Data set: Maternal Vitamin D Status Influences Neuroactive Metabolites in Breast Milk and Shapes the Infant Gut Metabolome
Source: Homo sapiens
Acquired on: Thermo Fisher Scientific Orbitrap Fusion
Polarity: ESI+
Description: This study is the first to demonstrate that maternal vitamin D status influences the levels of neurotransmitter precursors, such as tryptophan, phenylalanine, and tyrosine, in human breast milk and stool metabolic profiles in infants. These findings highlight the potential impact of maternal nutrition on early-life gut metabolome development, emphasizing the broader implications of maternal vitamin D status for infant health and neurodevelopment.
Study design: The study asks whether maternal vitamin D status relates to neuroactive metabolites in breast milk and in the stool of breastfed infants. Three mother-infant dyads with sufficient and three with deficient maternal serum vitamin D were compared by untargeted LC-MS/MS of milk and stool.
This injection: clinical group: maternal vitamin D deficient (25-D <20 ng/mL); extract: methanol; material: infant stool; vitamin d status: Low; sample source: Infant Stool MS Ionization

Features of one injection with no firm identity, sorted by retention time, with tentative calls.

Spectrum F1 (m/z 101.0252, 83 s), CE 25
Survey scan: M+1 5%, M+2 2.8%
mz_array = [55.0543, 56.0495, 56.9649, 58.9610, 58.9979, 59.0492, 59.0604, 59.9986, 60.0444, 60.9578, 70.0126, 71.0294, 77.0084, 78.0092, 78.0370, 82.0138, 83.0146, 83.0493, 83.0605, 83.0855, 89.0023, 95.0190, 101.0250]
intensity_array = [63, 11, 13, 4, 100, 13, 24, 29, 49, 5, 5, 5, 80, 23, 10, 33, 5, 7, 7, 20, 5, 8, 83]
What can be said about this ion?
No confident match or formula.

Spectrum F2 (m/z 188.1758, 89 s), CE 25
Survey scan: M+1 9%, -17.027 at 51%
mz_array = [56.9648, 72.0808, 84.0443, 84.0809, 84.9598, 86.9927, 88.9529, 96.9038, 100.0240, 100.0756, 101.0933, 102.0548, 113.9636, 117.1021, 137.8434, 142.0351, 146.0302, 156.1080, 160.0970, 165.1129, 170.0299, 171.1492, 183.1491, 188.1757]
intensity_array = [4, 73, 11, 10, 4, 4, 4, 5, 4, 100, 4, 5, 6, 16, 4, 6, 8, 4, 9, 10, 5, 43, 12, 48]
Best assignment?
Likely N1-Acetylspermidine, CC(=O)NCCCNCCCCN (C9H21N3O, [M+H]+). Confidence 0.82.
Chance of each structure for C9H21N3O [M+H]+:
  N1-Acetylspermidine, CC(=O)NCCCNCCCCN: 0.82
  not listed: 0.18
Peaks:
  72.0808 C4H10N+ (C5H12N2O lost)
  84.0443 C4H6NO+ (C5H16N2 lost)
  84.0809 C5H10N+ (C4H12N2O lost)
  100.0756 C5H10NO+ (C4H12N2 lost)
  117.1021 C5H13N2O+ (C4H9N lost)
  171.1492 C9H19N2O+ (NH3 lost)
  188.1757 C9H22N3O+ precursor

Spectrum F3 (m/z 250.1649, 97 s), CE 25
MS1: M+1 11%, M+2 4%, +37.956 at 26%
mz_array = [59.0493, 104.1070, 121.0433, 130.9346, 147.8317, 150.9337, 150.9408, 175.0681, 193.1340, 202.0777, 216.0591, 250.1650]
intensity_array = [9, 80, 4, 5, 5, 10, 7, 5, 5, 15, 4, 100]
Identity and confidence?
Mass differences fit C6H10O4 to 104.1070. Low-mass fragments fit 104.1070 C5H14NO+, 59.0493 C3H7O+. Possible markers: 104.1070 (choline). Candidate ion formulas, none certain: C11H24NO5+ 0.22.

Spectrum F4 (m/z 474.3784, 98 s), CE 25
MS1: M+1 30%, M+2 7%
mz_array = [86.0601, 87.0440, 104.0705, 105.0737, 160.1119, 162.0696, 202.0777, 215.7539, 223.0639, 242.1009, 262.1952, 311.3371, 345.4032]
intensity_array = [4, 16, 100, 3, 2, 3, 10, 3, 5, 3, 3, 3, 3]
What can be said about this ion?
Candidate ion formulas, none certain: C26H52NO6+ 0.62. Under C26H52NO6+: main product ions: 104.0705 C4H10NO2+, 87.0440 C4H7O2+.

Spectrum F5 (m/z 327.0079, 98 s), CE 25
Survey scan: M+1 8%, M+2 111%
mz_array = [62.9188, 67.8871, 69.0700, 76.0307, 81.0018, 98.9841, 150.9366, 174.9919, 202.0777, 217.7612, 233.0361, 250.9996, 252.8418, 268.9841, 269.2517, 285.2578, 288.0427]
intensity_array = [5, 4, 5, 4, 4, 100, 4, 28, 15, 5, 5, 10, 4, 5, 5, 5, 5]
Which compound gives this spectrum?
Ion formula probably C9H19Cl3O4P+. The call may need more than this one scan. Confidence 0.80.
Peaks:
  69.0700 C5H9+

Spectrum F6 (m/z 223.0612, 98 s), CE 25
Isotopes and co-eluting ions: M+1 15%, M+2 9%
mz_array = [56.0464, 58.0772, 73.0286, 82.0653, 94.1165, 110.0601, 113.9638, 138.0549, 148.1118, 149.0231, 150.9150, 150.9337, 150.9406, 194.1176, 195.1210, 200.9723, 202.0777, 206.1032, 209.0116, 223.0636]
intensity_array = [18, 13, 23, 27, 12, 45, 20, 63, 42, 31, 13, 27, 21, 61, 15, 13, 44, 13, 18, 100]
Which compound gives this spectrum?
Low-mass fragments fit 73.0286 C3H5O2+.

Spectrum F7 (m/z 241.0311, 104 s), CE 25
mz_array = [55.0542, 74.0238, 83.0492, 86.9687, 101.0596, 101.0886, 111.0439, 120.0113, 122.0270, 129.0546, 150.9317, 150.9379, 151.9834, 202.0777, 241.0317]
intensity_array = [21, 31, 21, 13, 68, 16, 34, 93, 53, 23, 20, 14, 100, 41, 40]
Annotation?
[M+H]+ of C6H12N2O4S2; best candidate, uncertain: Cystine, NC(CSSCC(N)C(=O)O)C(=O)O. Confidence 0.64. The spectrum may be mixed.
Chance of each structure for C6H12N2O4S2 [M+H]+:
  Cystine, NC(CSSCC(N)C(=O)O)C(=O)O: 0.64
  not listed: 0.36
Peaks:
  55.0542 C4H7+ (C2H6N2O4S2 lost)
  74.0238 C2H4NO2+ (C4H9NO2S2 lost)
  83.0492 C5H7O+ (CH6N2O3S2 lost)
  101.0596 C5H9O2+ (CH4N2O2S2 lost)
  111.0439 C6H7O2+ (H6N2O2S2 lost)
  120.0113 C3H6NO2S+ (C3H7NO2S lost)
  122.0270 C3H8NO2S+ (C3H5NO2S lost)
  129.0546 C6H9O3+ (H4N2OS2 lost)
  151.9834 C3H6NO2S2+ (C3H7NO2 lost)
  241.0317 C6H13N2O4S2+ precursor

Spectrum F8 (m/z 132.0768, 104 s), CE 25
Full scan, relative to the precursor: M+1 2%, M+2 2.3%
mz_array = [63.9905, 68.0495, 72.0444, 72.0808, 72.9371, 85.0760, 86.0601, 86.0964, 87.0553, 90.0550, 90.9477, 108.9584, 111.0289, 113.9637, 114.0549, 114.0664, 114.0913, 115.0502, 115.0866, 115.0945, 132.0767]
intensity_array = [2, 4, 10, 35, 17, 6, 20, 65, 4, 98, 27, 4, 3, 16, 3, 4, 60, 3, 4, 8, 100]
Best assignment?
Composition C4H10N3O2+; not identified further. This scan alone may not settle the call.

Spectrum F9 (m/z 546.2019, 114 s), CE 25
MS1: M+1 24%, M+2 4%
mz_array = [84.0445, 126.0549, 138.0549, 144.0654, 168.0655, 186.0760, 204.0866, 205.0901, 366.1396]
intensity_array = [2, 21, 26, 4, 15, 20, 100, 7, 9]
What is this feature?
Tentatively beta-Galp-(1->4)-Glcp-(1->3)-GalpNAc, CC(=O)NC1C(O)OC(CO)C(O)C1OC1OC(CO)C(OC2OC(CO)C(O)C(O)C2O)C(O)C1O or a related isomer (C20H35NO16, [M+H]+). Confidence 0.52.
Peaks:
  126.0549 C6H8NO2+
  138.0549 C7H8NO2+
  144.0654 C6H10NO3+
  168.0655 C8H10NO3+
  186.0760 C8H12NO4+
  204.0866 C8H14NO5+
  366.1396 C14H24NO10+ (C6H12O6 lost)

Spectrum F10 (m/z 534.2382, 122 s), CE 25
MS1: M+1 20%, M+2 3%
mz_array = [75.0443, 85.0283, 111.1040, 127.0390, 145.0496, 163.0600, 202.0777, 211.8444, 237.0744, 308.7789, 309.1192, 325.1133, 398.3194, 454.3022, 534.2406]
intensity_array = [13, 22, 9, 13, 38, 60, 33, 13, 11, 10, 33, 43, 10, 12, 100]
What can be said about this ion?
Low-mass fragments fit 145.0496 C6H9O4+, 127.0390 C6H7O3+, 85.0283 C4H5O2+, 75.0443 C3H7O2+.

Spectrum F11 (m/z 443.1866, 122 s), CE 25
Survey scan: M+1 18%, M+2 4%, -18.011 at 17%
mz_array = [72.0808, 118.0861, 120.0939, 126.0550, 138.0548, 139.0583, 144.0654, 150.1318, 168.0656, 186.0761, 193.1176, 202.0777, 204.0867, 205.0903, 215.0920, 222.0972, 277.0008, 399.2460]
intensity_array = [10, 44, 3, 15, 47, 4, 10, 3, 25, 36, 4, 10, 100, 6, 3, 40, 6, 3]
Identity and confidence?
Ion formula probably C16H31N2O12+. Confidence 0.82.
Peaks:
  72.0808 C4H10N+
  118.0861 C5H12NO2+
  126.0550 C6H8NO2+
  138.0548 C7H8NO2+
  144.0654 C6H10NO3+
  168.0656 C8H10NO3+
  186.0761 C8H12NO4+
  204.0867 C8H14NO5+
  222.0972 C8H16NO6+

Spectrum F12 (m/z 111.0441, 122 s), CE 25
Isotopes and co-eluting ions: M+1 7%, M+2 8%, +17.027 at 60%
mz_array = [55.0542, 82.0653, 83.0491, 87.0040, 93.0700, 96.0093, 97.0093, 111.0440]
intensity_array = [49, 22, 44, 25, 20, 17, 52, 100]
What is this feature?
Composition C6H7O2+; not identified further. Another ion of the same compound would help confirm this.

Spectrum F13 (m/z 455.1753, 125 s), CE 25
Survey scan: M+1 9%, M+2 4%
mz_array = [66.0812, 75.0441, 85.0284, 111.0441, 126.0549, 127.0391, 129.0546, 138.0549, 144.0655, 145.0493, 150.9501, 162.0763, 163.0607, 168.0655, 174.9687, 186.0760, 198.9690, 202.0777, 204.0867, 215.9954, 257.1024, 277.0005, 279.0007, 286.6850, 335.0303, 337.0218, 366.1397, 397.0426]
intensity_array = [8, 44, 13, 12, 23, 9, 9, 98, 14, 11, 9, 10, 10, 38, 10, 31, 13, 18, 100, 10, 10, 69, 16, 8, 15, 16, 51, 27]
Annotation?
Low-mass fragments fit 168.0655 C8H10NO3+, 162.0763 C6H12NO4+, 144.0655 C6H10NO3+, 138.0549 C7H8NO2+, 129.0546 C6H9O3+, 127.0391 C6H7O3+, 126.0549 C6H8NO2+, 111.0441 C6H7O2+, 85.0284 C4H5O2+, 75.0441 C3H7O2+.

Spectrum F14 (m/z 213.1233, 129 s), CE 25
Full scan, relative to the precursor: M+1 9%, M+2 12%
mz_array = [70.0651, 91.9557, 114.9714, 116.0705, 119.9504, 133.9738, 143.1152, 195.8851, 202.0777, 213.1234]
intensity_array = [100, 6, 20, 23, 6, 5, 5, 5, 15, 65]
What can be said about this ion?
Likely formula C10H16N2O3 ([M+H]+, ion C10H17N2O3+). Confidence 0.75.
Chance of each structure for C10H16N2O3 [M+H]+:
  Pro-Pro, O=C(O)C1CCCN1C(=O)C1CCCN1: 0.22
  not listed: 0.78
Peaks:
  70.0651 C4H8N+ (C6H9NO3 lost)
  116.0705 C5H10NO2+ (C5H7NO lost)
  213.1234 C10H17N2O3+ precursor

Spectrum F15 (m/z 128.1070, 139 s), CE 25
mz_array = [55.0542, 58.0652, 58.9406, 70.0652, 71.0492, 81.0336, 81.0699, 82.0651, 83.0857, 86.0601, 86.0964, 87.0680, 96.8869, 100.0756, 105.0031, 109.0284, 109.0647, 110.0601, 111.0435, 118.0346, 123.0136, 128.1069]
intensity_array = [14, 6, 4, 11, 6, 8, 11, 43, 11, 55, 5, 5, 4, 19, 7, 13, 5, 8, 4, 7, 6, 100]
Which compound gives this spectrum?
Ion formula probably C7H14NO+. Confidence 0.84. The spectrum may be mixed.
Peaks:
  55.0542 C4H7+ (C3H7NO lost)
  58.0652 C3H8N+ (C4H6O lost)
  70.0652 C4H8N+ (C3H6O lost)
  71.0492 C4H7O+ (C3H7N lost)
  81.0699 C6H9+ (CH5NO lost)
  82.0651 C5H8N+ (C2H6O lost)
  83.0857 C6H11+ (CH3NO lost)
  86.0601 C4H8NO+ (C3H6 lost)
  86.0964 C5H12N+ (C2H2O lost)
  100.0756 C5H10NO+ (C2H4 lost)
  128.1069 C7H14NO+ precursor

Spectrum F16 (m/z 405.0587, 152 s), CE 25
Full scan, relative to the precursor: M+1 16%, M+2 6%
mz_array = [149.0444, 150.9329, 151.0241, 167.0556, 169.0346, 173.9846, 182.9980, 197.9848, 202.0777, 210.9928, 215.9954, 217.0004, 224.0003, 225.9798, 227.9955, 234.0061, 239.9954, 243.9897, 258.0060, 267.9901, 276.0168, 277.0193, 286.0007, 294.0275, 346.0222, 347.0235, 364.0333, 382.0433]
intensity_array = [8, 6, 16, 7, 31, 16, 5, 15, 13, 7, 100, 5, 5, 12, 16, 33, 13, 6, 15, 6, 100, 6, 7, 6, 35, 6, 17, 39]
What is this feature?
Mass differences fit C5H7NO3 to 276.0168. Low-mass fragments fit 149.0444 C5H9O5+.

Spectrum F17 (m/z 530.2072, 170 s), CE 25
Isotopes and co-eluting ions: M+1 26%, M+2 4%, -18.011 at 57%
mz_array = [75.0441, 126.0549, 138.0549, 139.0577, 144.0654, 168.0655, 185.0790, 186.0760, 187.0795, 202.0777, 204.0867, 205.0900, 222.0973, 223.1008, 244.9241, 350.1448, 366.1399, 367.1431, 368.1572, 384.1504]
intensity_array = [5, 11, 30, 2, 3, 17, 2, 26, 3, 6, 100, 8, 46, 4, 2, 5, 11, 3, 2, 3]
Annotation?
Tentatively globo-H, CC(=O)NC1C(O)OC(CO)C(O)C1OC1OC(CO)C(O)C(O)C1OC1OC(C)C(O)C(O)C1O or a related isomer (C20H35NO15, [M+H]+). Confidence 0.51.
Chance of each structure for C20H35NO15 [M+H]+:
  Glycan Le-X Trisaccharide, CC(=O)NC1C(O)OC(CO)C(OC2OC(CO)C(O)C(O)C2O)C1OC1OC(C)C(O)C(O)C1O: 0.10
  globo-H, CC(=O)NC1C(O)OC(CO)C(O)C1OC1OC(CO)C(O)C(O)C1OC1OC(C)C(O)C(O)C1O: 0.07
  Lewis X Trisaccharide, CC(=O)NC(C=O)C(OC1OC(C)C(O)C(O)C1O)C(OC1OC(CO)C(O)C(O)C1O)C(O)CO: 0.05
  Glycan Le-A Trisaccharide, CC(=O)NC1C(O)OC(CO)C(OC2OC(C)C(O)C(O)C2O)C1OC1OC(CO)C(O)C(O)C1O: 0.04
  CC(=O)NC(C=O)C(OC1OC(CO)C(O)C(O)C1O)C(OC1OC(C)C(O)C(O)C1O)C(O)CO: 0.03
  not listed: 0.71
Peaks:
  75.0441 C3H7O2+
  126.0549 C6H8NO2+
  138.0549 C7H8NO2+
  168.0655 C8H10NO3+
  186.0760 C8H12NO4+
  204.0867 C8H14NO5+
  222.0973 C8H16NO6+
  350.1448 C14H24NO9+ (C6H12O6 lost)
  366.1399 C14H24NO10+ (C6H12O5 lost)

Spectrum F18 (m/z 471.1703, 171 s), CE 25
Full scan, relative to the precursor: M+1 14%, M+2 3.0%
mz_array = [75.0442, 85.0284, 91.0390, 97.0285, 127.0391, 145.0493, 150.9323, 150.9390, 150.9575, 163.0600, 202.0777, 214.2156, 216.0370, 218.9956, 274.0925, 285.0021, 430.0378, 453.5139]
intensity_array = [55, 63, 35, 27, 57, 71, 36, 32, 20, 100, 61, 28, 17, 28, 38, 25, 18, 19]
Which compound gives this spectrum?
Ion formula probably C18H31O14+. Confidence 0.81.
Peaks:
  75.0442 C3H7O2+
  85.0284 C4H5O2+
  91.0390 C3H7O3+
  97.0285 C5H5O2+
  127.0391 C6H7O3+
  145.0493 C6H9O4+
  163.0600 C6H11O5+

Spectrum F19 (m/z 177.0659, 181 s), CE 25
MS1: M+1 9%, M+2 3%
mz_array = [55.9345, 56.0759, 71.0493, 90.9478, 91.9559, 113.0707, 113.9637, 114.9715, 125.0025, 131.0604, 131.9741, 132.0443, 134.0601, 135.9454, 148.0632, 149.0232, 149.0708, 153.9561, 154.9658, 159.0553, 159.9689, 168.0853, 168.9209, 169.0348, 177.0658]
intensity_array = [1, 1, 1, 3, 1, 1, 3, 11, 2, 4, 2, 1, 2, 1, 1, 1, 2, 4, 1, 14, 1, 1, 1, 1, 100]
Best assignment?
Ion formula probably C9H9N2O2+.
